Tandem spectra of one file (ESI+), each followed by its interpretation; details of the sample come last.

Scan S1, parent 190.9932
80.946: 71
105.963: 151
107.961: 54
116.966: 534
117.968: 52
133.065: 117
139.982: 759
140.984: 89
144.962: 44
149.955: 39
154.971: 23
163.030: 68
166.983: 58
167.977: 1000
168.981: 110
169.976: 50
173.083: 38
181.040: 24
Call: Likely inorganic or metal-containing ion. Retention 12.0 min.

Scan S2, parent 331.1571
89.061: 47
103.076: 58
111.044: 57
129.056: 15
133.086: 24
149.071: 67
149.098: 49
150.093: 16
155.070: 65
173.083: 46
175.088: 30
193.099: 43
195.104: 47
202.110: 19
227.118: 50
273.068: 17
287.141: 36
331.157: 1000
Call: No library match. Formula: undetermined. Fragments with one fitting formula: 89.061 C4H9O2+. Possible markers: 89.061 (polyethylene glycol unit). Retention 3.5 min.

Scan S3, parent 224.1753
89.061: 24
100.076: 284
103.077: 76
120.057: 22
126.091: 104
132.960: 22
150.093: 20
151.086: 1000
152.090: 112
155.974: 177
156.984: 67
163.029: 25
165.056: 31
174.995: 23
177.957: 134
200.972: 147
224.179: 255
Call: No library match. Candidate ion formulas, none certain: C12H22N3O+, score 0.12. Retention 1.8 min.

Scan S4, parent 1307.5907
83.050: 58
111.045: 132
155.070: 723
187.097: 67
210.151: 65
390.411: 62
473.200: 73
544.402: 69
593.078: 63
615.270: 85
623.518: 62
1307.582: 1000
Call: [M+H]+ of C61H94O30; a weak lead is Herniariasaponin 7, CC(=O)OC1C(C)OC(OC(=O)C23CCC(C)(C)CC2C2=CCC4C5(C)CC(O)C(OC6OC(C(=O)O)C(O)C(O)C6O)C(C)(C(=O)O)C5CCC4(C)C2(C)CC3)C(OC2OC(C)C(O)C(OC3OC(CO)C(O)C(O)C3O)C2O)C1OC1OCC(O)(CO)C1O or something close to it. Retention 6.0 min.
Candidates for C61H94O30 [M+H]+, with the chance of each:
- CC(=O)OC1C(C)OC(OC(=O)C23CCC(C)(C)CC2C2=CCC4C5(C)CC(O)C(OC6OC(OC=O)C(O)C(OC7OCC(O)C(O)C7O)C6O)C(C)(C(=O)O)C5CCC4(C)C2(C)CC3)C(OC2OC(C)C(OC3OC(CO)C(O)C(O)C3O)C(O)C2O)C1O: 0.20
- Herniariasaponin 7, CC(=O)OC1C(C)OC(OC(=O)C23CCC(C)(C)CC2C2=CCC4C5(C)CC(O)C(OC6OC(C(=O)O)C(O)C(O)C6O)C(C)(C(=O)O)C5CCC4(C)C2(C)CC3)C(OC2OC(C)C(O)C(OC3OC(CO)C(O)C(O)C3O)C2O)C1OC1OCC(O)(CO)C1O: 0.06
- CC(=O)OC1C(C)OC(OC(=O)C23CCC(C)(C)CC2C2=CCC4C5(C)CC(O)C(OC6OC(C(=O)O)C(O)C(OC7OCC(O)C(O)C7O)C6O)C(C)(C(=O)O)C5CCC4(C)C2(C)CC3)C(OC2OC(C)C(OC3OC(CO)C(O)C(O)C3O)C(O)C2O)C1O: 0.06
- something else: 0.68
Peak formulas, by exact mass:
- 83.050 C5H7O+
- 111.045 C6H7O2+
- 187.097 C9H15O4+
- 1307.582 C61H95O30+ precursor

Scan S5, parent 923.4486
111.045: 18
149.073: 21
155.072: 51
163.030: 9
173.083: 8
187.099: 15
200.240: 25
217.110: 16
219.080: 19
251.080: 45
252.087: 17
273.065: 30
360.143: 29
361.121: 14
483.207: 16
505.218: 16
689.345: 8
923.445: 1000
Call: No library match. Formula: undetermined. Retention 4.8 min.

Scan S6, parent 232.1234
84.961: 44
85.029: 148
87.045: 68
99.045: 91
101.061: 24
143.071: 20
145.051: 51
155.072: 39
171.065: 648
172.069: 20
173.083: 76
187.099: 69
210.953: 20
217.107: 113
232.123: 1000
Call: Tentative composition C9H20NaO5+. What was isolated is the M+1 isotope of that ion. Retention 1.4 min.

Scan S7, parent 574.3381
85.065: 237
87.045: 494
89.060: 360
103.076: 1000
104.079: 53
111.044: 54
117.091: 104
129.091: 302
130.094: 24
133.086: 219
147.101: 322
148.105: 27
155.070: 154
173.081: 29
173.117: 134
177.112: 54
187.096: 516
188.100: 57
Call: C25H52NO13+; most likely C25H48O13 as [M+NH4]+. No structure assigned. A better scan would help confirm this. Retention 3.5 min.
Peak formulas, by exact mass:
- 85.065 C5H9O+
- 87.045 C4H7O2+
- 89.060 C4H9O2+
- 103.076 C5H11O2+
- 111.044 C6H7O2+
- 117.091 C6H13O2+
- 129.091 C7H13O2+
- 147.101 C7H15O3+
- 173.117 C9H17O3+
- 177.112 C8H17O4+
- 187.096 C9H15O4+

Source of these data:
Species: Homo sapiens
Acquired on: Q Exactive
Preparation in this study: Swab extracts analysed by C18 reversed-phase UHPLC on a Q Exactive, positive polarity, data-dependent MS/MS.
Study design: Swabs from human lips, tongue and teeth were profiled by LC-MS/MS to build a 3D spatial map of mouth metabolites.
Method: C18 RP-UHPLC, Q Exactive, positive mode
Material: mouth swab
Title: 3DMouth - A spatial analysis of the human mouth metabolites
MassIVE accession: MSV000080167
